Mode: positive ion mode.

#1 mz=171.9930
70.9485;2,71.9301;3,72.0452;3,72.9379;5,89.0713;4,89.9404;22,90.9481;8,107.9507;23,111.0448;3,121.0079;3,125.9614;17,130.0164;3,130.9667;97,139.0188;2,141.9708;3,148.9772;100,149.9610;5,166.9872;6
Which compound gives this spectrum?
Likely inorganic or metal-containing ion. (p = 0.80). RT 1.8 min.

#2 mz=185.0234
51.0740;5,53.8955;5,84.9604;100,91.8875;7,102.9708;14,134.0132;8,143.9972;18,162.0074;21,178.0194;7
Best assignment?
Probably not a sample metabolite as such: calcium adduct ion, CaC5H9N2O3+. (p = 0.93). RT 1.9 min.

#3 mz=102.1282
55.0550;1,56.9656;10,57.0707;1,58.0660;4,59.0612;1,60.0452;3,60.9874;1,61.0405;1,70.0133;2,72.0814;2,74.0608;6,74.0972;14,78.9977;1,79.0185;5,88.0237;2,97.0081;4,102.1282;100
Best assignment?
Likely formula C6H15N ([M+H]+, ion C6H16N+). RT 1.9 min.

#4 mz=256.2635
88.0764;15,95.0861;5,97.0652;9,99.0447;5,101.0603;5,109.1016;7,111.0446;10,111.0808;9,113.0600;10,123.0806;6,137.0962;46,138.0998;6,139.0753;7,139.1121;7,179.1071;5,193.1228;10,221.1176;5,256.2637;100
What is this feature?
Likely formula C16H33NO ([M+H]+, ion C16H34NO+). RT 2.1 min.

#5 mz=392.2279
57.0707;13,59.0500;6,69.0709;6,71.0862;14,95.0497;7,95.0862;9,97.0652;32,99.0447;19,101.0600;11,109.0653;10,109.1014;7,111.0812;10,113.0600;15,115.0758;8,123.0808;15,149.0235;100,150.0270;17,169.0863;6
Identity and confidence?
Ion formula probably C18H34NO8+. (p = 0.76). RT 2.1 min.
Peaks: m/z 57.0707 C4H9+; m/z 59.0500 C3H7O+; m/z 69.0709 C5H9+; m/z 71.0862 C5H11+; m/z 95.0497 C6H7O+; m/z 95.0862 C7H11+; m/z 97.0652 C6H9O+; m/z 99.0447 C5H7O2+; m/z 101.0600 C5H9O2+; m/z 109.0653 C7H9O+; m/z 109.1014 C8H13+; m/z 111.0812 C7H11O+; m/z 113.0600 C6H9O2+; m/z 115.0758 C6H11O2+; m/z 149.0235 C8H5O3+; m/z 169.0863 C9H13O3+

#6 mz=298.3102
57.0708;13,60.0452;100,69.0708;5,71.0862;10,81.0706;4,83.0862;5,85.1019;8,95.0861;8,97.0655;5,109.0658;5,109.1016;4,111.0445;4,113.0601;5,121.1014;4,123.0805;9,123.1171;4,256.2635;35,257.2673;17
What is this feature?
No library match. Formula: undetermined. Neutral losses: C3H6 to 256.2635. Small ions: 97.0655 C6H9O+, 95.0861 C7H11+, 85.1019 C6H13+, 83.0862 C6H11+, 71.0862 C5H11+. RT 2.1 min.

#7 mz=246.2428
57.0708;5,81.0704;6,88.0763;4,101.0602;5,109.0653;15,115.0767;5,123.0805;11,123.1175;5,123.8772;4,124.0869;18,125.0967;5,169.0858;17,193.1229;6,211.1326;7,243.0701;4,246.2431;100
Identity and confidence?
Ion formula probably C14H32NO2+. The call may need more than this one scan. RT 2.2 min.

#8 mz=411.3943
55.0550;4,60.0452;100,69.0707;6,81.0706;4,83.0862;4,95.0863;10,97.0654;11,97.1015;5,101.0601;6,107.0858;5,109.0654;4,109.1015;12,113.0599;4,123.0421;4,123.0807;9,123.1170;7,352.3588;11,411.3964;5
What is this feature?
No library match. Formula: undetermined. Small ions: 123.1170 C9H15+, 109.1015 C8H13+, 101.0601 C5H9O2+, 97.0654 C6H9O+, 95.0863 C7H11+. RT 2.2 min.

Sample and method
Mass spectrometer: Q Exactive
Study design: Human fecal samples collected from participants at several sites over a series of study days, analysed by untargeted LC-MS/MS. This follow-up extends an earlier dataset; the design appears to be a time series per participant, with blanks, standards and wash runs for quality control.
Sample metadata: method: C18 RP-UHPLC, positive LC-MS/MS, Q Exactive; run type: blank
Data set: SEED - Hyperbaric Follow-Up Nov 2020
